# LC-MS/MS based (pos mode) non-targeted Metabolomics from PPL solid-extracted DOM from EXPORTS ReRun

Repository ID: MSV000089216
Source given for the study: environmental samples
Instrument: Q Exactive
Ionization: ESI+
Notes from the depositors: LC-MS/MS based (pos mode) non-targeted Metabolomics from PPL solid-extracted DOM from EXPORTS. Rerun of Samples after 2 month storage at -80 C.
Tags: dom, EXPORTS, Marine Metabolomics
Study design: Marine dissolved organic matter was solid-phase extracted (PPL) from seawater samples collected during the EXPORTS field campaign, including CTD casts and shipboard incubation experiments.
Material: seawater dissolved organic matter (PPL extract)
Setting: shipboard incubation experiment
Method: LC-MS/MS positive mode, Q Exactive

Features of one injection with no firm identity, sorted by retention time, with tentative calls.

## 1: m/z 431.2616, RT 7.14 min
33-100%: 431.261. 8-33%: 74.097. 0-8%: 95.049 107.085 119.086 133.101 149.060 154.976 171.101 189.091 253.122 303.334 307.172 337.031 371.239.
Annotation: Ion formula probably C20H40NaO8+. Another ion of the same compound would help confirm this.

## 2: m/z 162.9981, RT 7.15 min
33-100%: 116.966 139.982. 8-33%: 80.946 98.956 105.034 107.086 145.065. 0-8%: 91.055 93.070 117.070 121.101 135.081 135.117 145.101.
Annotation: Likely inorganic or metal-containing ion. A better scan would help confirm this. Estimated probability 0.78.

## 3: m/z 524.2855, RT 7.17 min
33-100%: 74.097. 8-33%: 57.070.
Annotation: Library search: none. Ranked ion formulas (unconfirmed): C27H42NO9+ (69% of fragment height). Low-mass fragments fit 74.097 C4H12N+, 57.070 C4H9+.

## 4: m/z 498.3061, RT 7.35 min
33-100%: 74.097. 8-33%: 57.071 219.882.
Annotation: Ion formula probably C26H44NO8+. Another ion of the same compound would help confirm this. Estimated probability 0.65.
Peak assignments: 74.097: C4H12N+; 57.071: C4H9+

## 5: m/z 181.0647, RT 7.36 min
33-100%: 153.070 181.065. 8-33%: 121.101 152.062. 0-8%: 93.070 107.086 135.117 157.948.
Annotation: Composition C13H9O+; not identified further. A better scan would help confirm this. Estimated probability 0.97.
Peak assignments: 153.070: C12H9+ (CO lost); 152.062: C12H8+•
Chance of each structure: 0.25 Fluorenone, O=C1c2ccccc2-c2ccccc21 as [M+H]+; 0.04 4-phenylbenzoic-acid, O=C(O)c1ccc(-c2ccccc2)cc1 as [M+H-H2O]+; 0.03 2-phenylbenzoic acid, O=C(O)c1ccccc1-c1ccccc1 as [M+H-H2O]+; 0.03 Phenalen-1-one, O=C1C=Cc2cccc3cccc1c23 as [M+H]+; 0.65 something else

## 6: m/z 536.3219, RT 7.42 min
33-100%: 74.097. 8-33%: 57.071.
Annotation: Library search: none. Ranked ion formulas (unconfirmed): C29H46NO8+ (62% of fragment height). Low-mass fragments fit 74.097 C4H12N+.

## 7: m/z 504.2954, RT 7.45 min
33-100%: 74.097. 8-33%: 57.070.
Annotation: Ion formula probably C28H42NO7+. Another ion of the same compound would help confirm this. Estimated probability 0.83.
Peak assignments: 74.097: C4H12N+; 57.070: C4H9+

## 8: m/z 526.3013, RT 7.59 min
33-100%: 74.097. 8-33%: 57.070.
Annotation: Ion formula probably C27H44NO9+. Another ion of the same compound would help confirm this. Estimated probability 0.80.
Peak assignments: 74.097: C4H12N+; 57.070: C4H9+

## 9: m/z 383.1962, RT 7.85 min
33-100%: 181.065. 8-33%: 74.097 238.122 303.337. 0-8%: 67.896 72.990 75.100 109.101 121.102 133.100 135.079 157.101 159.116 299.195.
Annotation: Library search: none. Formula: undetermined. Low-mass fragments fit 109.101 C8H13+, 74.097 C4H12N+.

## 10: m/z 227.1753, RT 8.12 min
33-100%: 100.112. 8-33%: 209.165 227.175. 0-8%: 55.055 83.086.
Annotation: C12H23N2O2+; most likely C12H22N2O2 as [M+H]+. No structure assigned. Estimated probability 0.82.
Peak assignments: 227.175: precursor; 209.165: C12H21N2O+ (H2O lost); 100.112: C6H14N+; 83.086: C6H11+; 55.055: C4H7+
Chance of each structure for C12H22N2O2 [M+H]+: 0.37 1,8-diazacyclotetradecane-2,7-dione, O=C1CCCCC(=O)NCCCCCCN1; 0.63 something else

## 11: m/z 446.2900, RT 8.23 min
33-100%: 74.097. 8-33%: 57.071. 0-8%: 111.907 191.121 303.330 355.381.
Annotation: Ion formula probably C26H40NO5+. Another ion of the same compound would help confirm this. Estimated probability 0.73.
Peak assignments: 74.097: C4H12N+; 57.071: C4H9+

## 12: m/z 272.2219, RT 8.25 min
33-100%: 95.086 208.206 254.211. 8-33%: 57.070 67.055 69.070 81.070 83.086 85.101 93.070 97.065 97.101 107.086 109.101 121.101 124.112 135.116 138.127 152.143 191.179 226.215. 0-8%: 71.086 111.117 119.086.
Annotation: C15H30NO3+; most likely C15H29NO3 as [M+H]+. No structure assigned. Estimated probability 0.95.
Peak assignments: 208.206: C14H26N+ (CH2O2 + H2O lost); 191.179: C14H23+ (CH7NO3 lost); 152.143: C10H18N+; 135.116: C10H15+; 124.112: C8H14N+; 121.101: C9H13+; 119.086: C9H11+; 111.117: C8H15+; 109.101: C8H13+; 107.086: C8H11+; 97.101: C7H13+; 97.065: C6H9O+; 95.086: C7H11+; 93.070: C7H9+; 85.101: C6H13+; 83.086: C6H11+; 81.070: C6H9+; 71.086: C5H11+; 69.070: C5H9+; 67.055: C5H7+; 57.070: C4H9+
Chance of each structure for C15H29NO3 [M+H]+: 0.16 15-amino-15-oxopentadecanoic acid, NC(=O)CCCCCCCCCCCCCC(=O)O (in silico); 0.84 something else

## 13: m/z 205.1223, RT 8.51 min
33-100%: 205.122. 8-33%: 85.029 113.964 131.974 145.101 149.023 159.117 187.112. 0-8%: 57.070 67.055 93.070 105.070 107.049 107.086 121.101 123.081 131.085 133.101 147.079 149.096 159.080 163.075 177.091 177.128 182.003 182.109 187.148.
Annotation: Composition C13H17O2+; not identified further. Estimated probability 1.00.
Peak assignments: 205.122: precursor; 187.112: C13H15O+ (H2O lost); 177.128: C12H17O+ (CO lost); 177.091: C11H13O2+ (C2H4 lost); 163.075: C10H11O2+ (C3H6 lost); 159.117: C12H15+ (CH2O2 lost); 149.096: C10H13O+ (C3H4O lost); 145.101: C11H13+ (C2H4O2 lost); 133.101: C10H13+ (C3H4O2 lost); 131.085: C10H11+ (C3H6O2 lost); 123.081: C8H11O+ (C5H6O lost); 121.101: C9H13+ (C4H4O2 lost); 107.086: C8H11+ (C5H6O2 lost); 107.049: C7H7O+ (C6H10O lost); 105.070: C8H9+; 93.070: C7H9+; 85.029: C4H5O2+; 67.055: C5H7+; 57.070: C4H9+

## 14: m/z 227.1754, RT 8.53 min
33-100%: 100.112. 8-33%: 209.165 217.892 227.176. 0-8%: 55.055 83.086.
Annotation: C12H23N2O2+; most likely C12H22N2O2 as [M+H]+. No structure assigned. Estimated probability 0.82.
Peak assignments: 227.176: precursor; 209.165: C12H21N2O+ (H2O lost); 100.112: C6H14N+; 83.086: C6H11+; 55.055: C4H7+
Chance of each structure for C12H22N2O2 [M+H]+: 0.37 1,8-diazacyclotetradecane-2,7-dione, O=C1CCCCC(=O)NCCCCCCN1; 0.63 something else

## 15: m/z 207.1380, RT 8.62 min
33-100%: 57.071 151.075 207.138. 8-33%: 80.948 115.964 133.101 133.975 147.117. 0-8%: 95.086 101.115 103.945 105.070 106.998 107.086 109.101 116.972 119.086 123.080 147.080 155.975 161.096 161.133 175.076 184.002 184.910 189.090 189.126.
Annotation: C13H19O2+; most likely C13H18O2 as [M+H]+. No structure assigned. Estimated probability 0.75.
Peak assignments: 207.138: precursor; 161.133: C12H17+ (CH2O2 lost); 161.096: C11H13O+ (C2H6O lost); 151.075: C9H11O2+ (C4H8 lost); 147.117: C11H15+ (C2H4O2 lost); 147.080: C10H11O+ (C3H8O lost); 133.101: C10H13+ (C3H6O2 lost); 123.080: C8H11O+ (C5H8O lost); 119.086: C9H11+ (C4H8O2 lost); 109.101: C8H13+ (C5H6O2 lost); 107.086: C8H11+; 105.070: C8H9+; 95.086: C7H11+; 57.071: C4H9+

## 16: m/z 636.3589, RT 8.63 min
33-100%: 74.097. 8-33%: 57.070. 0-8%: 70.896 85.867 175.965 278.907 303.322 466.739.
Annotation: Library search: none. Ranked ion formulas (unconfirmed): C30H54NO13+ (37% of fragment height). Low-mass fragments fit 74.097 C4H12N+.

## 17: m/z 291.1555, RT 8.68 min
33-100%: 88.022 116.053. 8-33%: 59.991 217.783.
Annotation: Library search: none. Ranked ion formulas (unconfirmed): C13H27N2OS2+ (72% of fragment height). Top candidate: [M+H]+ of C13H26N2OS2. Assuming C13H27N2OS2+: fragments: 116.053 C5H10NS+, 88.022 C3H6NS+, 59.991 CH2NS+.

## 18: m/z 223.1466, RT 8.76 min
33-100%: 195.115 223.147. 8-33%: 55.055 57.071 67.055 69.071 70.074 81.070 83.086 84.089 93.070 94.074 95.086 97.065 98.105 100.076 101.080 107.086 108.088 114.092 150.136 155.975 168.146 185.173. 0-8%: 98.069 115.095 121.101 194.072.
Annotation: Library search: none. Formula: undetermined. Neutral losses: C2H4 to 195.115. Low-mass fragments fit 121.101 C9H13+, 107.086 C8H11+, 100.076 C5H10NO+, 97.065 C6H9O+, 95.086 C7H11+, 93.070 C7H9+, 83.086 C6H11+, 81.070 C6H9+.

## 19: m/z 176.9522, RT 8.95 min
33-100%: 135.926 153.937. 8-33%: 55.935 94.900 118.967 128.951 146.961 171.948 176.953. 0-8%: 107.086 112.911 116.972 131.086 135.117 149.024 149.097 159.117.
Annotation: Likely inorganic or metal-containing ion. Estimated probability 0.80.
